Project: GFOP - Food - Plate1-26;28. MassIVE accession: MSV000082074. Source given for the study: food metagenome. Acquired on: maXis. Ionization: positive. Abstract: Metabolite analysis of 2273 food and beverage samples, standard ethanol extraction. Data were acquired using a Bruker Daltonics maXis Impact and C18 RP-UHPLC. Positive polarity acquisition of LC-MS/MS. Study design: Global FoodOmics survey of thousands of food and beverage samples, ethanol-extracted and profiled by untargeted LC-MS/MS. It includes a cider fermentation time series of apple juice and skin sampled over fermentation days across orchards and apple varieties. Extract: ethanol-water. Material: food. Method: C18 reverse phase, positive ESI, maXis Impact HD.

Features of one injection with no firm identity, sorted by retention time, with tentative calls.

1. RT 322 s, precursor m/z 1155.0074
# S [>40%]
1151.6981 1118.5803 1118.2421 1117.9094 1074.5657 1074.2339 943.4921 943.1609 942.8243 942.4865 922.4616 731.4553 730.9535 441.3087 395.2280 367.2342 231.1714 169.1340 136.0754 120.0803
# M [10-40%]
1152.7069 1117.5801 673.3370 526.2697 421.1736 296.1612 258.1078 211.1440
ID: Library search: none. No confident formula. Low-mass fragments fit 169.1340 C9H17N2O+, 120.0803 C8H10N+.

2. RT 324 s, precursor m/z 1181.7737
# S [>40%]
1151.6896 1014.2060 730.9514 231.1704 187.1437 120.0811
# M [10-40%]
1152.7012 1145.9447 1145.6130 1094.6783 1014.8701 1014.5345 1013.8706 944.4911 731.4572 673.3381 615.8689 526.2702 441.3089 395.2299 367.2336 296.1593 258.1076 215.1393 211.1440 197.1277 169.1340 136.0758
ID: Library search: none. No confident formula. Low-mass fragments fit 169.1340 C9H17N2O+, 136.0758 C8H10NO+, 120.0811 C8H10N+.

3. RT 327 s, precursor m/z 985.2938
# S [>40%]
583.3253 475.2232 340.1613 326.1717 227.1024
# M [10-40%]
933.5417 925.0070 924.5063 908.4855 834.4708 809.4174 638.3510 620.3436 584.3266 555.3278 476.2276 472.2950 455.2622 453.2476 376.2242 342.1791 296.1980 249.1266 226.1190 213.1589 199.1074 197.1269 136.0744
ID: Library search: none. No confident formula.

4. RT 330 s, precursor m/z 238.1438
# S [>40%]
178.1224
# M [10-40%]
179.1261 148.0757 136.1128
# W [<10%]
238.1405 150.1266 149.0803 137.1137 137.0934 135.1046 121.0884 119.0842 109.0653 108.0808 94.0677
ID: Likely formula C13H19NO3 ([M+H]+, ion C13H20NO3+). Confidence 0.89.
Assigned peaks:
  m/z 108.0808 C7H10N+
  m/z 109.0653 C7H9O+
  m/z 136.1128 C9H14N+
  m/z 148.0757 C9H10NO+
  m/z 178.1224 C11H16NO+

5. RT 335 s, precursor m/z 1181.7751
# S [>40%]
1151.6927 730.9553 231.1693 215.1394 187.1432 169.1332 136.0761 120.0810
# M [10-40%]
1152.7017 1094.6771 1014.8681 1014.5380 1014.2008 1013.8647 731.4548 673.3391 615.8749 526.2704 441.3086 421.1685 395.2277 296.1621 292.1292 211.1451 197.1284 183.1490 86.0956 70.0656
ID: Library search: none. No confident formula. Low-mass fragments fit 136.0761 C8H10NO+, 120.0810 C8H10N+, 86.0956 C5H12N+, 70.0656 C4H8N+.

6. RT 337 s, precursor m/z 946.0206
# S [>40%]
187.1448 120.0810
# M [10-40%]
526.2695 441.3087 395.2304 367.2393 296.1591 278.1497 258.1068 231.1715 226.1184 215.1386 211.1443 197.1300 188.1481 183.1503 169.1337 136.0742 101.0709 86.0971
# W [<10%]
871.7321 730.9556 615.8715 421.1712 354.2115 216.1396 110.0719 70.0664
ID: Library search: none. No confident formula. Low-mass fragments fit 169.1337 C9H17N2O+, 120.0810 C8H10N+, 101.0709 C4H9N2O+, 86.0971 C5H12N+.

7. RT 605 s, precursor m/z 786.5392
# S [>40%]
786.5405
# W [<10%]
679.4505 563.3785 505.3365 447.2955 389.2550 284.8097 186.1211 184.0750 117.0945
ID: Best ion formula, uncertain: C46H77NO7P+. This scan alone may not settle the call.

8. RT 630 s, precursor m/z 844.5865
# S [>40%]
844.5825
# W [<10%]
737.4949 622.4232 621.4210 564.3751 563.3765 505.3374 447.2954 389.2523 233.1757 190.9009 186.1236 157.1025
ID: Best ion formula, uncertain: C49H83NO8P+. This scan alone may not settle the call.

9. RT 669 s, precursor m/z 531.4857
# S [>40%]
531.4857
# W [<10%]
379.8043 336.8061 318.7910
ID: Ion formula C32H64N2NaO2+; adduct and structure open. This ion alone may not settle the call.

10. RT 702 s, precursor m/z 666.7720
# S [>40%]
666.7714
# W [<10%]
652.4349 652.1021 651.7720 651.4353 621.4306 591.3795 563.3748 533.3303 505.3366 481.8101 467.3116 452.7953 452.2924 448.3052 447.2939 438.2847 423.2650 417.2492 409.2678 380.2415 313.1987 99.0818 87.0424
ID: Likely inorganic or metal-containing ion. This scan alone may not settle the call. Confidence 0.70.

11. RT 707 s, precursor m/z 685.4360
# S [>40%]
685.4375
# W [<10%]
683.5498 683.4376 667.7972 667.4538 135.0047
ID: Ion formula C42H63NaO4P+; adduct and structure open. This ion alone may not settle the call.

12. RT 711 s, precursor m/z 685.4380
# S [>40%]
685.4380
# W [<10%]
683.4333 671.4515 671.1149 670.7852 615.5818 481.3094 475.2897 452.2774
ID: Best ion formula, uncertain: C42H63NaO4P+. This ion alone may not settle the call.

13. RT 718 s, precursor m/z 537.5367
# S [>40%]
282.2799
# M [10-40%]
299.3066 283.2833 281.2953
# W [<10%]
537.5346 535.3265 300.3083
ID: [M+H]+ of C34H68N2O2; a weak lead is N-[2-(hexadecanoylamino)ethyl]hexadecanamide, CCCCCCCCCCCCCCCC(=O)NCCNC(=O)CCCCCCCCCCCCCCC or something close to it. Class: Fatty Acyls. Confidence 0.68.
Structure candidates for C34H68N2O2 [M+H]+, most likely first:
  N-[2-(hexadecanoylamino)ethyl]hexadecanamide, CCCCCCCCCCCCCCCC(=O)NCCNC(=O)CCCCCCCCCCCCCCC 68%
  other 32%
Assigned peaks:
  m/z 281.2953 C18H37N2+
  m/z 282.2799 C18H36NO+
  m/z 299.3066 C18H39N2O+
  m/z 537.5346 precursor

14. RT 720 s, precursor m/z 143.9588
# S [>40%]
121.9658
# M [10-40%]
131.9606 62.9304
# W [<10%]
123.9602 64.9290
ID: Likely inorganic or metal-containing ion. Confidence 0.80.

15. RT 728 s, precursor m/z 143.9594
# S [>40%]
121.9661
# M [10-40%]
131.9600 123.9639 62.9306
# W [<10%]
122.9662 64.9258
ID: Likely inorganic or metal-containing ion. Confidence 0.80.

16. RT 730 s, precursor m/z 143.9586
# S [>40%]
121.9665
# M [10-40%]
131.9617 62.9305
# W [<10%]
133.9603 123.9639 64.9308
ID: Likely inorganic or metal-containing ion. Confidence 0.80.

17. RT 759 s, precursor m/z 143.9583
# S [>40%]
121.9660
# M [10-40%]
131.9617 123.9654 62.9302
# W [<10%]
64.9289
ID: Likely inorganic or metal-containing ion. Confidence 0.80.

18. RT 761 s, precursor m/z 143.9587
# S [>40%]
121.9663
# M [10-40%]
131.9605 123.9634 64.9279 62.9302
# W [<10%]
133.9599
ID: Likely inorganic or metal-containing ion. Confidence 0.80.

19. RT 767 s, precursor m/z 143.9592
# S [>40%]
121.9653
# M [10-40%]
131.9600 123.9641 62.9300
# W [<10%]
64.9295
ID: Likely inorganic or metal-containing ion. Confidence 0.80.
